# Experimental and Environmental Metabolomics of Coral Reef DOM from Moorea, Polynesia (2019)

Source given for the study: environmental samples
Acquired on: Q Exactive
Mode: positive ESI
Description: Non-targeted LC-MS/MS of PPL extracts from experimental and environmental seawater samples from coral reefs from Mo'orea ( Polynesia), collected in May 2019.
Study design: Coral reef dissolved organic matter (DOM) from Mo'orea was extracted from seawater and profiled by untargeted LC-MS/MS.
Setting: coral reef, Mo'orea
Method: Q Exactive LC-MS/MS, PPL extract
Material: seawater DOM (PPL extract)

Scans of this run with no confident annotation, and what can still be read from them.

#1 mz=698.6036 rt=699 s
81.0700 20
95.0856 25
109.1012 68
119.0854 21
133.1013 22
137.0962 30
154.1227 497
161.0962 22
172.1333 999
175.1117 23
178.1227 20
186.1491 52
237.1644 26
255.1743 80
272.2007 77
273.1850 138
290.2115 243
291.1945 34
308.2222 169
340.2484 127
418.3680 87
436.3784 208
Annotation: Fragments with one fitting formula: 172.1333 C9H18NO2+, 154.1227 C9H16NO+, 109.1012 C8H13+. Formula candidates: C40H80N3O6+ 0.28. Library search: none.

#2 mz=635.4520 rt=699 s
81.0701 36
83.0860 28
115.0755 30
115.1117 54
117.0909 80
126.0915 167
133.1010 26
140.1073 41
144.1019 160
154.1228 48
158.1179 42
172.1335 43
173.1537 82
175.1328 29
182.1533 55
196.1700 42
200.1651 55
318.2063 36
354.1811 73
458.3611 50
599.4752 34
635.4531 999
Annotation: Mass differences fit HCl to 599.4752. Fragments with one fitting formula: 173.1537 C10H21O2+, 172.1335 C9H18NO2+, 158.1179 C8H16NO2+, 154.1228 C9H16NO+, 144.1019 C7H14NO2+, 140.1073 C8H14NO+, 133.1010 C10H13+, 126.0915 C7H12NO+, 117.0909 C6H13O2+, 115.1117 C7H15O+, 115.0755 C6H11O2+, 83.0860 C6H11+, 81.0701 C6H9+. No formula scored well. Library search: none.

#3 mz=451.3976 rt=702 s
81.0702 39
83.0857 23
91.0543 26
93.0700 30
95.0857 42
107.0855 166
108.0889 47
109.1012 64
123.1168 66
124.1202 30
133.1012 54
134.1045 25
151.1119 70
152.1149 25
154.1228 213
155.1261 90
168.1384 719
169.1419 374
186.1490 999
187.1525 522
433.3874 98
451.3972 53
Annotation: Composition C28H52NO3+; not identified further. What was isolated is the M+1 isotope of that ion.

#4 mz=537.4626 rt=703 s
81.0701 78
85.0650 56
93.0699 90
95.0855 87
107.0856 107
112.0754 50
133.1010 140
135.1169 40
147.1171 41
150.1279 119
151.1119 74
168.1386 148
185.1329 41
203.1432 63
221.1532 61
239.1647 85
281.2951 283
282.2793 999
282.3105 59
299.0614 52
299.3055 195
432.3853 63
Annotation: Tentative composition C32H61N2O4+.
Peak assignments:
  m/z 81.0701 C6H9+
  m/z 85.0650 C5H9O+
  m/z 93.0699 C7H9+
  m/z 95.0855 C7H11+
  m/z 107.0856 C8H11+
  m/z 112.0754 C6H10NO+
  m/z 133.1010 C10H13+
  m/z 147.1171 C11H15+
  m/z 150.1279 C10H16N+
  m/z 151.1119 C10H15O+
  m/z 168.1386 C10H18NO+
  m/z 185.1329 C14H17+
  m/z 203.1432 C14H19O+
  m/z 221.1532 C14H21O2+
  m/z 239.1647 C14H23O3+
  m/z 281.2951 C18H37N2+
  m/z 282.2793 C18H36NO+
  m/z 299.3055 C18H39N2O+

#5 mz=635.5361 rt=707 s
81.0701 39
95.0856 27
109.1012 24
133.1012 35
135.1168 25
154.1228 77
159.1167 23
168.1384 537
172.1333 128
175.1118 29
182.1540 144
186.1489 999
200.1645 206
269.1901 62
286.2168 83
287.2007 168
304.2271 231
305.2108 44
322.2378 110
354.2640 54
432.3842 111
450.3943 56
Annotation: Formula candidates: C38H71N2O5+ 0.75. Under C38H71N2O5+: fragment formulas: 450.3943 C28H52NO3+, 432.3842 C28H50NO2+, 354.2640 C20H36NO4+, 322.2378 C19H32NO3+, 305.2108 C19H29O3+, 304.2271 C19H30NO2+, 287.2007 C19H27O2+, 286.2168 C19H28NO+, 269.1901 C19H25O+, 200.1645 C11H22NO2+, 186.1489 C10H20NO2+, 182.1540 C11H20NO+, 172.1333 C9H18NO2+, 168.1384 C10H18NO+, 154.1228 C9H16NO+. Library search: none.

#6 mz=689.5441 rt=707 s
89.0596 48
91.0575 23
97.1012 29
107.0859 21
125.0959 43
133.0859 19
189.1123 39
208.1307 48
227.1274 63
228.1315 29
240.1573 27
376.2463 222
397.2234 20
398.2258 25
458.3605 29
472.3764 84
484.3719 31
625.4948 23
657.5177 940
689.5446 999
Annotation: Mass differences fit CH4O to 657.5177. Fragments with one fitting formula: 89.0596 C4H9O2+. No formula scored well. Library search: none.

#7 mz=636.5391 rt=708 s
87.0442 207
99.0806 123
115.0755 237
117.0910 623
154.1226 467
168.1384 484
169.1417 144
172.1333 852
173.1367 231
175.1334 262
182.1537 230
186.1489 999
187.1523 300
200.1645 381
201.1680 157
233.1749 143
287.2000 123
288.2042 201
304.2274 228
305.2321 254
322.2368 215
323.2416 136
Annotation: Fragments with one fitting formula: 172.1333 C9H18NO2+, 168.1384 C10H18NO+, 154.1226 C9H16NO+, 117.0910 C6H13O2+, 115.0755 C6H11O2+, 99.0806 C6H11O+, 87.0442 C4H7O2+. Formula candidates: C35H74NO8+ 0.13. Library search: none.

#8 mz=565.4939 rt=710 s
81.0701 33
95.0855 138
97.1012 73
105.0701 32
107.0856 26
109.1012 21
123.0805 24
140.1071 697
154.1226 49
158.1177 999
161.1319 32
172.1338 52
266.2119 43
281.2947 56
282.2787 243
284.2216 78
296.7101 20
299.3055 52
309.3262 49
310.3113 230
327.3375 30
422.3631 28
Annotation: Tentative composition C34H65N2O4+.
Peak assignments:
  m/z 95.0855 C7H11+
  m/z 97.1012 C7H13+
  m/z 140.1071 C8H14NO+
  m/z 154.1226 C9H16NO+
  m/z 158.1177 C8H16NO2+
  m/z 172.1338 C9H18NO2+
  m/z 266.2119 C16H28NO2+
  m/z 281.2947 C18H37N2+
  m/z 282.2787 C18H36NO+
  m/z 284.2216 C16H30NO3+
  m/z 299.3055 C18H39N2O+
  m/z 309.3262 C20H41N2+
  m/z 310.3113 C20H40NO+
